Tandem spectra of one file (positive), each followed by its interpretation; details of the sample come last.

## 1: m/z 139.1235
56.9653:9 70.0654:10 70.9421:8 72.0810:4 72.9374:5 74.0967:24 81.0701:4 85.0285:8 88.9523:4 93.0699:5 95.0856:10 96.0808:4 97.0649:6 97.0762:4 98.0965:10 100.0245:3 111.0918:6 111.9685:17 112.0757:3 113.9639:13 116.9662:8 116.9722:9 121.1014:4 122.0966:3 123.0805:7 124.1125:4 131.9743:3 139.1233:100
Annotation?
Tentative composition C8H15N2+. The call may need more than this one scan. Elutes at 3.0 min.

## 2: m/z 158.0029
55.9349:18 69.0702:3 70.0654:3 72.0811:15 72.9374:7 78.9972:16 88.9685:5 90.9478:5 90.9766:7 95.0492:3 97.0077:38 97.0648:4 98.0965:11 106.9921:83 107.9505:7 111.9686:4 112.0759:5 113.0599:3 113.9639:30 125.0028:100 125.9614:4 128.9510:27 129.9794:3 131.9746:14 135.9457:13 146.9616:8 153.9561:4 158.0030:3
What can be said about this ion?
Unknown. Elutes at 3.1 min.

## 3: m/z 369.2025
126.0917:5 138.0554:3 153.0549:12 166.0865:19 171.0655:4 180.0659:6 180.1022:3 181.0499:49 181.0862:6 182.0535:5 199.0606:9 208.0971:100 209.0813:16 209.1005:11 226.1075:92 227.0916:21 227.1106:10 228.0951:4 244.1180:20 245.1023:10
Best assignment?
Tentative formulas, best first: C18H29N2O6+, score 0.51. Top candidate: [M+H]+ of C18H28N2O6. Fragments with one fitting formula: 153.0549 C8H9O3+. Elutes at 3.1 min.

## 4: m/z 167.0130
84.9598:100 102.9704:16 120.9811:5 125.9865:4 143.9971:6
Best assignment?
Reads as inorganic or metal-containing ion. (p = 0.80). Elutes at 3.1 min.

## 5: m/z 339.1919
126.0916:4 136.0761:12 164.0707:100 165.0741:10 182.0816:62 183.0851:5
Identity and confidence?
Tentative composition C17H27N2O5+. This ion alone may not settle the call. (p = 0.55). Elutes at 3.1 min.

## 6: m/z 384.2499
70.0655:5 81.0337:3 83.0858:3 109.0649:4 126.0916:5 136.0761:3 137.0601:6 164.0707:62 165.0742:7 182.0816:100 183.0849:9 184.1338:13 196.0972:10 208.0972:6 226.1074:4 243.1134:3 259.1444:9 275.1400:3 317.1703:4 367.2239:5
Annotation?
Tentative composition C19H34N3O5+. A better scan would help confirm this. (p = 0.71). Elutes at 3.1 min.

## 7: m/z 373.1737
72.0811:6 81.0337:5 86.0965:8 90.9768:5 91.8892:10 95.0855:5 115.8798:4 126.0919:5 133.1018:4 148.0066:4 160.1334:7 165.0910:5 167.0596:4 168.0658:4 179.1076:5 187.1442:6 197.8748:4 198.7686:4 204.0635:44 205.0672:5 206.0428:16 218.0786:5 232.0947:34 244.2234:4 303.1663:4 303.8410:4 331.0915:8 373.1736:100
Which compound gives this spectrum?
Tentative composition C18H26N2NaO5+. (p = 0.57). Elutes at 3.1 min.
Candidates for C18H26N2O5 [M+Na]+, with the chance of each: COC(=O)C(Cc1ccc(O)cc1)NC(=O)C(CC(C)C)NC(C)=O: 0.06 | COC(=O)C(Cc1ccc(OC)cc1)NC(=O)C(NC(C)=O)C(C)C: 0.05 | other: 0.89

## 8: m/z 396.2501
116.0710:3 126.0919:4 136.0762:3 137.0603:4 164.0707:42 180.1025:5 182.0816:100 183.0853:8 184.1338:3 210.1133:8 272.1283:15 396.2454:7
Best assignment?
Tentative formulas, best first: C20H34N3O5+, score 0.24. Elutes at 3.2 min.

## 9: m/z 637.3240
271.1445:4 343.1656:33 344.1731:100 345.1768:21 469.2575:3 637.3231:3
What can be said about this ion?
Tentative composition C34H45N4O8+. This ion alone may not settle the call. (p = 0.66). Elutes at 3.2 min.

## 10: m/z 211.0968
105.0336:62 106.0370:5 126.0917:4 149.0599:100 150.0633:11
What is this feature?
[M+H]+ of C11H14O4, probably 2-(2-Hydroxyethoxy)ethyl benzoate, O=C(OCCOCCO)c1ccccc1. (p = 0.76). Elutes at 3.2 min.
Candidates for C11H14O4 [M+H]+, with the chance of each: 2-(2-Hydroxyethoxy)ethyl benzoate, O=C(OCCOCCO)c1ccccc1: 0.76 | other: 0.24

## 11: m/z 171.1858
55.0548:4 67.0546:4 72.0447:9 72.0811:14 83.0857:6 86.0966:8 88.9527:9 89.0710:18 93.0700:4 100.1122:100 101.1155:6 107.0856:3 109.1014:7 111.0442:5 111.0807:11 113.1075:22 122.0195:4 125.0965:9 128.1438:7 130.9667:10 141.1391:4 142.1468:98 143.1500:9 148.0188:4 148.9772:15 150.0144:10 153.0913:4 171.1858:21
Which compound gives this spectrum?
Ion C10H23N2+, likely [M+H]+ of C10H22N2; structure open. (p = 0.87). Elutes at 3.2 min.
Candidates for C10H22N2 [M+H]+, with the chance of each: N,N,N',N'-tetraethylethene-1,2-diamine, CCN(C=CN(CC)CC)CC: 0.15 | other: 0.85

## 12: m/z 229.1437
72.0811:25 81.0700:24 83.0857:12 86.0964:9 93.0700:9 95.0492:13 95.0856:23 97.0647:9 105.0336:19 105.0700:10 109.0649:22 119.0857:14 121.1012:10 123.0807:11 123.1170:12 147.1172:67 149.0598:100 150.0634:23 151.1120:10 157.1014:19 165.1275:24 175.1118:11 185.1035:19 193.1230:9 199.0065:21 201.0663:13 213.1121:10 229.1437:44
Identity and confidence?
Probably FA 12:2;O2, C12H20O4, as [M+H]+. (p = 0.73). Elutes at 3.2 min.

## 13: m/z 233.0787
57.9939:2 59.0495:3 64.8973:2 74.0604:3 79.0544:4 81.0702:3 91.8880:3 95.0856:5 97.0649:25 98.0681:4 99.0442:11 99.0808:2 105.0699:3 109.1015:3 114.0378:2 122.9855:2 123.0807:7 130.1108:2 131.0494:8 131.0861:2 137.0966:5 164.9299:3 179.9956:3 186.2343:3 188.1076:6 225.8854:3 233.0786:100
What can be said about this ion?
Tentative composition C11H14NaO4+. A better scan would help confirm this. (p = 0.72). Elutes at 3.2 min.

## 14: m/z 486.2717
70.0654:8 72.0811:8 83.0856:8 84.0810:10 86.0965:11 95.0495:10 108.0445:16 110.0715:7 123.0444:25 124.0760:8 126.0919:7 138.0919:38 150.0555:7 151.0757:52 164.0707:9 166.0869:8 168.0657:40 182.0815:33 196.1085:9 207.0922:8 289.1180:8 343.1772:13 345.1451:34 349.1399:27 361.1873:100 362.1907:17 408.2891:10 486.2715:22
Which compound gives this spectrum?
Tentative formulas, best first: C25H36N5O5+, score 0.19. Fragments with one fitting formula: 168.0657 C8H10NO3+, 138.0919 C8H12NO+, 123.0444 C7H7O2+, 108.0445 C6H6NO+, 86.0965 C5H12N+. Elutes at 3.2 min.

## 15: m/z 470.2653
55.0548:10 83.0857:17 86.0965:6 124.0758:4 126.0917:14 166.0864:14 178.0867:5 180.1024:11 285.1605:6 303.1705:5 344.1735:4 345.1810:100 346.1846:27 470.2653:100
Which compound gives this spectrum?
Tentative composition C26H36N3O5+. May be an in-source fragment. (p = 0.90). Elutes at 3.2 min.

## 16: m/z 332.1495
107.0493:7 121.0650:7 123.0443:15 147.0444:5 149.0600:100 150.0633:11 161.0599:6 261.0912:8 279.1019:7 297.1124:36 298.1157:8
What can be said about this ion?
Ion C18H22NO5+, likely [M+NH4]+ of C18H18O5; structure open. (p = 0.99). Elutes at 3.2 min.
Candidates for C18H18O5 [M+NH4]+, with the chance of each: 4'-Hydroxyenterolactone, O=C1OCC(Cc2ccc(O)c(O)c2)C1Cc1cccc(O)c1: 0.17 | 4-Hydroxyenterolactone, O=C1OCC(Cc2cccc(O)c2)C1Cc1ccc(O)c(O)c1: 0.05 | 2'-Hydroxyenterolactone, O=C1OCC(Cc2cccc(O)c2O)C1Cc1cccc(O)c1: 0.04 | other: 0.74

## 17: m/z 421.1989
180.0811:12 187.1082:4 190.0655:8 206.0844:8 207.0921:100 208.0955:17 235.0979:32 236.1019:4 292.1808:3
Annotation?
Ion C22H25N6O3+, likely [M+H]+ of C22H24N6O3; structure open. (p = 0.73). Elutes at 3.2 min.

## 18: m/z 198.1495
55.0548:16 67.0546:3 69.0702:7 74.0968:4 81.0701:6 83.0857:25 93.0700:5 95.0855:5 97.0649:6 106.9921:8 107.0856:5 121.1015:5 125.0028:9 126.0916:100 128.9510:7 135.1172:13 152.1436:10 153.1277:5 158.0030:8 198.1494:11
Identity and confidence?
Tentative composition C11H20NO2+. A better scan would help confirm this. (p = 0.68). Elutes at 3.2 min.

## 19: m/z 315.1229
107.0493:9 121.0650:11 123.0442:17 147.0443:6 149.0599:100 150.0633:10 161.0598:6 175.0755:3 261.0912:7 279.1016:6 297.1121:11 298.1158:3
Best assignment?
Ion C18H19O5+, likely [M+H]+ of C18H18O5; structure open. (p = 0.97). Elutes at 3.2 min.
Candidates for C18H18O5 [M+H]+, with the chance of each: 4-Hydroxyenterolactone, O=C1OCC(Cc2cccc(O)c2)C1Cc1ccc(O)c(O)c1: 0.23 | 4'-Hydroxyenterolactone, O=C1OCC(Cc2ccc(O)c(O)c2)C1Cc1cccc(O)c1: 0.20 | 5-Hydroxyenterolactone, O=C1OCC(Cc2cccc(O)c2)C1Cc1cc(O)cc(O)c1: 0.06 | 2'-Hydroxyenterolactone, O=C1OCC(Cc2cccc(O)c2O)C1Cc1cccc(O)c1: 0.05 | other: 0.46
